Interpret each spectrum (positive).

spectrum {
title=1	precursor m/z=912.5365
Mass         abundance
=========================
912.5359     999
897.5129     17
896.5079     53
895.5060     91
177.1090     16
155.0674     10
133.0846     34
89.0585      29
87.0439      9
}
Precursor loses NH3 to 895.5060. Fragments with one fitting formula: 89.0585 C4H9O2+, 87.0439 C4H7O2+. No confident formula. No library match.

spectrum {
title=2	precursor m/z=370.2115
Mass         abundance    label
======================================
370.2096     999          precursor
326.1888     15
282.1797     13           C14H24N3O3+ (loss of C7H4)
259.1432     14
246.1273     44
245.1272     198          C14H17N2O2+ (loss of C7H11NO)
126.0869     13
107.0487     13           C7H7O+
99.0913      14           C5H11N2+
98.0969      17
97.0740      20           C5H9N2+
82.0633      33           C5H8N+
71.0480      20           C4H7O+
55.0547      22           C4H7+
}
Tentative composition C21H28N3O3+.

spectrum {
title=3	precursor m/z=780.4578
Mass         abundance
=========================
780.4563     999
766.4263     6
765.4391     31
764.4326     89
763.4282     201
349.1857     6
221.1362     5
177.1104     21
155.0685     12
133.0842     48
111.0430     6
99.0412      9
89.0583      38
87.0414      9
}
Precursor loses NH3 to 763.4282. Fragments with one fitting formula: 89.0583 C4H9O2+. No confident formula. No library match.

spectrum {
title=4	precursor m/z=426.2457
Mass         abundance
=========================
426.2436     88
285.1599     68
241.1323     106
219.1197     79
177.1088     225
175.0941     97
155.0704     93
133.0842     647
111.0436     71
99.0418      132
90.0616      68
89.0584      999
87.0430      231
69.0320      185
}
Fragments with one fitting formula: 111.0436 C6H7O2+, 89.0584 C4H9O2+, 87.0430 C4H7O2+. No confident formula. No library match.

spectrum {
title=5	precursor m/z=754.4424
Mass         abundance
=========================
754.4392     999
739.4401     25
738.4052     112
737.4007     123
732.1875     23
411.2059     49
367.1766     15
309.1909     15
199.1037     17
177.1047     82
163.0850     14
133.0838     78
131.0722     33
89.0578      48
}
Fragments with one fitting formula: 89.0578 C4H9O2+. No confident formula. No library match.

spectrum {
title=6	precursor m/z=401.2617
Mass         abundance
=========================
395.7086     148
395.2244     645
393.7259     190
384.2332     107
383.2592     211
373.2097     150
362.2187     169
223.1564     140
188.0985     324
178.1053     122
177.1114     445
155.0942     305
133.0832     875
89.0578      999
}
Precursor loses NH3 to 384.2332. Fragments with one fitting formula: 89.0578 C4H9O2+. No confident formula. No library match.

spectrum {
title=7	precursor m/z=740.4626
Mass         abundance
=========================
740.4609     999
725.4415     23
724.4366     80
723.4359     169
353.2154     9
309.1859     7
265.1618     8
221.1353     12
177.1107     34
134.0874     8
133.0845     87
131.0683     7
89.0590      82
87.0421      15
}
Ion formula C32H70NO17+; adduct and structure open.

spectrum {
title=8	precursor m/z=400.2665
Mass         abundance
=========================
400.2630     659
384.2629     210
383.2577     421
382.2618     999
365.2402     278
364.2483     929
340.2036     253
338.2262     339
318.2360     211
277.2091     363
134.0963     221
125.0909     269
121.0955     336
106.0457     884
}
Tentative composition C21H38NO6+.

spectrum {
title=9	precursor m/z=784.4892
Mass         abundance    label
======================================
784.4869     999          precursor
769.4632     18
768.4639     71
767.4588     135          C34H71O18+ (loss of NH3)
353.2144     7            C16H33O8+ (piece *CCOCCOCCOCCOCCOCCOCCOCCO)
309.1883     8            C14H29O7+ (piece *CCOCCOCCOCCOCCOCCOCCO)
265.1648     10
221.1358     10           C10H21O5+ (piece *CCOCCOCCOCCOCCO)
177.1105     33           C8H17O4+ (piece *CCOCCOCCOCCO)
175.0934     6
133.0838     70           C6H13O3+ (piece *CCOCCOCCO)
131.0689     6            C6H11O3+
89.0581      62           C4H9O2+ (piece *CCOCCO)
87.0434      20           C4H7O2+
}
[M+NH4]+ of C34H70O18, probably HO-PEG17-OH, OCCOCCOCCOCCOCCOCCOCCOCCOCCOCCOCCOCCOCCOCCOCCOCCOCCO.
Candidates for C34H70O18 [M+NH4]+, with the chance of each: HO-PEG17-OH, OCCOCCOCCOCCOCCOCCOCCOCCOCCOCCOCCOCCOCCOCCOCCOCCOCCO (80%) | something else (20%)

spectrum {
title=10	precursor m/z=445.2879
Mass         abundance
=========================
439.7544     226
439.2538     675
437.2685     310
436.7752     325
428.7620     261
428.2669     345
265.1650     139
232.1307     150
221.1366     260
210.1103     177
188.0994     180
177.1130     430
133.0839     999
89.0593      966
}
Fragments with one fitting formula: 89.0593 C4H9O2+. No confident formula. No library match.

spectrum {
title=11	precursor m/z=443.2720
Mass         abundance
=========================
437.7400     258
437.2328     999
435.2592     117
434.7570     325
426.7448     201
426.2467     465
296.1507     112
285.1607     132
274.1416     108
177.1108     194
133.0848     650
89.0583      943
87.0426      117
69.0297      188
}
Fragments with one fitting formula: 133.0848 C6H13O3+, 89.0583 C4H9O2+, 87.0426 C4H7O2+. No confident formula. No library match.

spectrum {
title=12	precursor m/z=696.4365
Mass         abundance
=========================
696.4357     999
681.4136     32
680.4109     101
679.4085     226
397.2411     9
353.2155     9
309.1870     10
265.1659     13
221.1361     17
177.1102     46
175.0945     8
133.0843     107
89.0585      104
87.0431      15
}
Precursor loses NH3 to 679.4085. Fragments with one fitting formula: 89.0585 C4H9O2+, 87.0431 C4H7O2+. Candidate ion formulas, none certain: C34H63N3NaO10+ (97% of fragment height). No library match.

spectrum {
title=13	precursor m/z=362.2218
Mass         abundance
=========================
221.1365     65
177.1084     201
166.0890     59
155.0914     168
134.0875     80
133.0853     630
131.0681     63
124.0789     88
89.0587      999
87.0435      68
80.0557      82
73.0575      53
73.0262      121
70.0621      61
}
Fragments with one fitting formula: 133.0853 C6H13O3+, 89.0587 C4H9O2+, 87.0435 C4H7O2+. No confident formula. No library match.

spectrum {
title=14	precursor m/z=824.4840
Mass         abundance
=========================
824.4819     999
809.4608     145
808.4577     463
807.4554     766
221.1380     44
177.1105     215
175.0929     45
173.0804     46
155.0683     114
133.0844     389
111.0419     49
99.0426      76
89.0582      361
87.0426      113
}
Precursor loses NH3 to 807.4554. Fragments with one fitting formula: 89.0582 C4H9O2+, 87.0426 C4H7O2+. No confident formula. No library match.

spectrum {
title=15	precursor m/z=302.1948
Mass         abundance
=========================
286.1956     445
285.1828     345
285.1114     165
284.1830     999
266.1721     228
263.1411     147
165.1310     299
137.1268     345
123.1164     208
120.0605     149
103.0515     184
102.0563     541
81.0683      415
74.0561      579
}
Likely formula C15H27NO5 ([M+H]+, ion C15H28NO5+).

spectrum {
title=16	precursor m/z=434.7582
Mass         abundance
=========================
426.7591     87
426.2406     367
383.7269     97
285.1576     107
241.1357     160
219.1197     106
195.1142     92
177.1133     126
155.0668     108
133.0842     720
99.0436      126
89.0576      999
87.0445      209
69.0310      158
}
Fragments with one fitting formula: 99.0436 C5H7O2+. No confident formula. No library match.

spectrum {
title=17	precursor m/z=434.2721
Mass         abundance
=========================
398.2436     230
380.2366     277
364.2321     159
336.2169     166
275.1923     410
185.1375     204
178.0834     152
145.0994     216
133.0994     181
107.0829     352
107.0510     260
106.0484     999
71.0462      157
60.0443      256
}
Tentative composition C21H40NO8+. This ion alone may not settle the call.

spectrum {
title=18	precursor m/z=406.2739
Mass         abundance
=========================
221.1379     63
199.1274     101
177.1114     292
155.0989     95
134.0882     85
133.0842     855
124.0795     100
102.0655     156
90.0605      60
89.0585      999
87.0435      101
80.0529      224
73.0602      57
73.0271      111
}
Fragments with one fitting formula: 89.0585 C4H9O2+, 87.0435 C4H7O2+, 73.0271 C3H5O2+. No confident formula. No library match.

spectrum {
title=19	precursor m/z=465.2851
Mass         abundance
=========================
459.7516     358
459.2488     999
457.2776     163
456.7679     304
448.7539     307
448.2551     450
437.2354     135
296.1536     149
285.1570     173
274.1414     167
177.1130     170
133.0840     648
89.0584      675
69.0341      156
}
Precursor loses NH3 to 448.2551. Fragments with one fitting formula: 89.0584 C4H9O2+. No confident formula. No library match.

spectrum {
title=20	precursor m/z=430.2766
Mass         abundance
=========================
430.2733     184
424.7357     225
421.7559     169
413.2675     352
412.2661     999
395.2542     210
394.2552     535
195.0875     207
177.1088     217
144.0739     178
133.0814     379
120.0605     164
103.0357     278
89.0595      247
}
Fragments with one fitting formula: 89.0595 C4H9O2+. No confident formula. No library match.

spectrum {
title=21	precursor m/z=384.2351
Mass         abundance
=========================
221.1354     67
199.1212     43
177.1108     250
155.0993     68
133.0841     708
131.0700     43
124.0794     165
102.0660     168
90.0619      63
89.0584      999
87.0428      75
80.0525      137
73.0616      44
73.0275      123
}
Fragments with one fitting formula: 89.0584 C4H9O2+, 87.0428 C4H7O2+, 73.0275 C3H5O2+. Candidate ion formulas, none certain: C20H34NO6+ (63% of fragment height). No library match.

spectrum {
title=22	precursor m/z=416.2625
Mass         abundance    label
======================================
416.2629     219          precursor
399.2511     324
398.2512     999          C21H36NO6+ (loss of H2O)
382.2529     62
381.2412     171
380.2397     637          C21H34NO5+ (loss of 2 H2O)
362.2248     103
294.2031     77           C17H28NO3+ (loss of C4H10O4)
293.2079     121          C18H29O3+ (loss of C3H9NO4)
275.1983     150          C18H27O2+ (loss of C3H11NO5)
272.1500     74
171.0963     61
131.0856     80
106.0454     118
}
Tentative composition C21H38NO7+.

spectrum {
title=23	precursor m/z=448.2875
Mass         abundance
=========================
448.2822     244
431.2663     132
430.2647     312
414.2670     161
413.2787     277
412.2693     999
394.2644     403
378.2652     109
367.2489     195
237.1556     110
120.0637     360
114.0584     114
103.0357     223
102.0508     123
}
Fragments with one fitting formula: 120.0637 C4H10NO3+. No confident formula. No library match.

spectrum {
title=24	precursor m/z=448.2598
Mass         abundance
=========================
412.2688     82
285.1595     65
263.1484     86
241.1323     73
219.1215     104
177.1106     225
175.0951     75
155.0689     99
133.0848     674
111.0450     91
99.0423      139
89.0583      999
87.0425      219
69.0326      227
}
Fragments with one fitting formula: 89.0583 C4H9O2+, 87.0425 C4H7O2+. No confident formula. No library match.

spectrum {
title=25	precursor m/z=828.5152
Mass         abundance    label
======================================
828.5131     999          precursor
813.4898     16
812.4886     55
811.4865     109          C36H75O19+ (loss of NH3)
309.1946     6
265.1611     8            C12H25O6+
221.1384     7
177.1107     24           C8H17O4+
175.0935     9            C8H15O4+
133.0838     63           C6H13O3+
131.0683     7            C6H11O3+
89.0584      56           C4H9O2+
87.0434      8            C4H7O2+
}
Tentatively OCCOCCOCCOCCOCCOCCOCCOCCOCCOCCOCCOCCOCCOCCOCCOCCOCCOCCO (C36H74O19, [M+NH4]+).
Candidates for C36H74O19 [M+NH4]+, with the chance of each: OCCOCCOCCOCCOCCOCCOCCOCCOCCOCCOCCOCCOCCOCCOCCOCCOCCOCCO (65%) | something else (35%)

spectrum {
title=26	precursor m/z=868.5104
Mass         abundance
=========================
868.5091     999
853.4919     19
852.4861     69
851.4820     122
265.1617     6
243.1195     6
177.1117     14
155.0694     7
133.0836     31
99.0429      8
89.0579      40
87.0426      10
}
Precursor loses NH3 to 851.4820. Fragments with one fitting formula: 155.0694 C8H11O3+, 89.0579 C4H9O2+, 87.0426 C4H7O2+. No confident formula. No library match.

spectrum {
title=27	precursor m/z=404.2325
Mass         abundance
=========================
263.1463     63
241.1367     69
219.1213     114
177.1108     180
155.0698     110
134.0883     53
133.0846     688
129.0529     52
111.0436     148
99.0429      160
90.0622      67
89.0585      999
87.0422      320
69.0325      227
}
Fragments with one fitting formula: 111.0436 C6H7O2+, 89.0585 C4H9O2+, 87.0422 C4H7O2+. No confident formula. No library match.

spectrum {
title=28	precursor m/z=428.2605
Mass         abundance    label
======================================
221.1364     112          C10H21O5+
199.1221     74
177.1079     254
155.0960     108
146.0941     113
134.0939     38
133.0845     688          C6H13O3+
124.0793     184
102.0631     201
91.0674      42
90.0640      115
89.0593      999          C4H9O2+
80.0547      120
61.9138      69
}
Tentative composition C22H38NO7+. The call may need more than this one scan.

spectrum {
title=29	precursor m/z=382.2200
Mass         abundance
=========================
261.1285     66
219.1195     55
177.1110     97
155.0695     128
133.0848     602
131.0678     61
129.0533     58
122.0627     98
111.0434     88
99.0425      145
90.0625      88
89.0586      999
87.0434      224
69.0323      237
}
Candidate ion formulas, none certain: C20H32NO6+ (81% of fragment height). Under C20H32NO6+: fragment formulas: 219.1195 C10H19O5+, 177.1110 C8H17O4+, 155.0695 C8H11O3+, 133.0848 C6H13O3+, 131.0678 C6H11O3+, 129.0533 C6H9O3+, 111.0434 C6H7O2+, 99.0425 C5H7O2+, 89.0586 C4H9O2+, 87.0434 C4H7O2+, 69.0323 C4H5O+. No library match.
